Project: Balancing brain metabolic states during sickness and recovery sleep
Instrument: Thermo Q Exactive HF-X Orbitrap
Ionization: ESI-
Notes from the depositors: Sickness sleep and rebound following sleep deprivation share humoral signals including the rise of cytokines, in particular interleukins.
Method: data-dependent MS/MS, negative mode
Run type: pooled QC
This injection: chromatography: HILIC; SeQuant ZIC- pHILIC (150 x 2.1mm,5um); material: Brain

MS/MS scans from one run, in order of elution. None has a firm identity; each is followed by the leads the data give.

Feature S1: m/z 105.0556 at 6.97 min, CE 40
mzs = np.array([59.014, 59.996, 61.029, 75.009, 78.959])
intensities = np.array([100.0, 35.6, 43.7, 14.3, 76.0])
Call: Tentatively Diethylene glycol, OCCOCCO or a related isomer (C4H10O3, [M-H]-). Class: Organooxygen compounds. Confidence 0.51.
Fragment ions: 59.014 C2H3O2- (C2H6O lost); 61.029 C2H5O2- (C2H4O lost); 75.009 C2H3O3- (C2H6 lost)
Possible structures for C4H10O3 [M-H]- (probability): Diethylene glycol, OCCOCCO: 0.50; something else: 0.50

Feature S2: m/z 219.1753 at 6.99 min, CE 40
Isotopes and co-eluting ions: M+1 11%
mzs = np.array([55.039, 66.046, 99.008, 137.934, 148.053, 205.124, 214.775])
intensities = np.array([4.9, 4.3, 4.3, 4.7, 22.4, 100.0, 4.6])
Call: Best ion formula, uncertain: C15H23O-. Some main peaks are unassigned, so the spectrum may be mixed.

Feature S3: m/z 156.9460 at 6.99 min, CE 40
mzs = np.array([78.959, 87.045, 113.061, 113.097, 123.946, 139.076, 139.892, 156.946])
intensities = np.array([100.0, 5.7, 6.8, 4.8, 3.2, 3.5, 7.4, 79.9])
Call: Likely inorganic or metal-containing ion. Confidence 0.80. The spectrum may be mixed.

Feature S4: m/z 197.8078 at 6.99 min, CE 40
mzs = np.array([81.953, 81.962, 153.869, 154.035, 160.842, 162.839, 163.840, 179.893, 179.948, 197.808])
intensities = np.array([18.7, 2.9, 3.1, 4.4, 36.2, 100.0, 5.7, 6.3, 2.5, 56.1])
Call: Likely inorganic or metal-containing ion. This scan alone may not settle the call. Confidence 0.61.

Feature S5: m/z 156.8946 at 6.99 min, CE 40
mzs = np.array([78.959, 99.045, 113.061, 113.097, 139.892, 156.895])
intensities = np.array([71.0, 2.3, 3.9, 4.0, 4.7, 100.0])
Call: Likely inorganic or metal-containing ion. Confidence 0.80. The spectrum may be mixed.

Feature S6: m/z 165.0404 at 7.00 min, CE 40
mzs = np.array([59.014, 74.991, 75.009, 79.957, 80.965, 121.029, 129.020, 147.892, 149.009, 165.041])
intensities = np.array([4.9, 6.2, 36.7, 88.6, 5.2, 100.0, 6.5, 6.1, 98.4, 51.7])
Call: Composition C5H9O6-; not identified further. The spectrum may be mixed.

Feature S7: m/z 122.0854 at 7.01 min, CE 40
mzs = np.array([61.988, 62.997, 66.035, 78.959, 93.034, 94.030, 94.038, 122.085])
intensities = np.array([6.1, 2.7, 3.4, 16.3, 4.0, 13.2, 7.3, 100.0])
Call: Unassigned. The spectrum may be mixed.

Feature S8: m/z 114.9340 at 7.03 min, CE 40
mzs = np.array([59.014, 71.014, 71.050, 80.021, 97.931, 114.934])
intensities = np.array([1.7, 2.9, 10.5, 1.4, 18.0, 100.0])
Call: Unknown. The spectrum may be mixed.

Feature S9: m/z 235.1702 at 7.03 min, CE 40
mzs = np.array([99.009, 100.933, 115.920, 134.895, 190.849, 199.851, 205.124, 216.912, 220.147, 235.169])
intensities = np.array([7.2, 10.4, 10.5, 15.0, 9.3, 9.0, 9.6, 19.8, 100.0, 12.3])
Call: C15H23O2-; most likely C15H24O2 as [M-H]-. No structure assigned. This scan alone may not settle the call. Confidence 0.93. The spectrum may be mixed.
Fragment ions: 205.124 C13H17O2- (C2H6 lost); 220.147 C14H20O2-•; 235.169 precursor
Possible structures for C15H24O2 [M-H]- (probability): 2,6-di-tert-butyl-4-methoxyphenol, COc1cc(C(C)(C)C)c(O)c(C(C)(C)C)c1: 0.21; 2,5-Di-tert-butyl-4-methoxyphenol, COc1cc(C(C)(C)C)c(O)cc1C(C)(C)C: 0.13; 3,5-ditert-butyl-4-methoxyphenol, COc1c(C(C)(C)C)cc(O)cc1C(C)(C)C: 0.03; something else: 0.63

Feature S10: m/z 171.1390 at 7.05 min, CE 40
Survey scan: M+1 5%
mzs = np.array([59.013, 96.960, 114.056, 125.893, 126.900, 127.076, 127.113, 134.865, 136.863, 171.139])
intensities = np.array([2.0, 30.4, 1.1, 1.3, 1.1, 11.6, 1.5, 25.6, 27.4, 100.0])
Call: C10H19O2-; most likely C10H20O2 as [M-H]-. No structure assigned.

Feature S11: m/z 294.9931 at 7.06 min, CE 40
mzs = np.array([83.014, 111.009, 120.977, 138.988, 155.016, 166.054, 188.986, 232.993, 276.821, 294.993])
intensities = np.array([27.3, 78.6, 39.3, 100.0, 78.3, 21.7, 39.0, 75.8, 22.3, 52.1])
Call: Likely inorganic or metal-containing ion. This scan alone may not settle the call. Confidence 0.78.

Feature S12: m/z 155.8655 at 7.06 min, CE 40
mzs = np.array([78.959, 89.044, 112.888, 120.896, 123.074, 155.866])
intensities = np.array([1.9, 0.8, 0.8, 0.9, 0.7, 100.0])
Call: Likely inorganic or metal-containing ion. Confidence 0.65.

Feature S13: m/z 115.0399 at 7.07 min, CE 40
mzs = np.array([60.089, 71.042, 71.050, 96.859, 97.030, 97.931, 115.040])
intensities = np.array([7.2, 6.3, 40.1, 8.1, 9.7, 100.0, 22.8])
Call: C5H7O3-; most likely C5H8O3 as [M-H]-. No structure assigned. The spectrum may be mixed.

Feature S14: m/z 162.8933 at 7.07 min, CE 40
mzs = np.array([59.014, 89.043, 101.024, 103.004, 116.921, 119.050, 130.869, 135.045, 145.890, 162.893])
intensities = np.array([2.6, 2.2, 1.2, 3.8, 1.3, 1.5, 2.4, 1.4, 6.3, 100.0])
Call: Not annotated.

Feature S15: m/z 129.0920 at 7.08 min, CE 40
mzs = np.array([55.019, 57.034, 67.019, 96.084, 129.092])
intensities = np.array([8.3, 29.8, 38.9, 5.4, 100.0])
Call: C7H13O2-; most likely C7H14O2 as [M-H]-. No structure assigned. Confidence 0.89. The spectrum may be mixed.
Fragment ions: 55.019 C3H3O- (C4H10O lost); 57.034 C3H5O- (C4H8O lost); 67.019 C4H3O- (C3H10O lost); 129.092 precursor
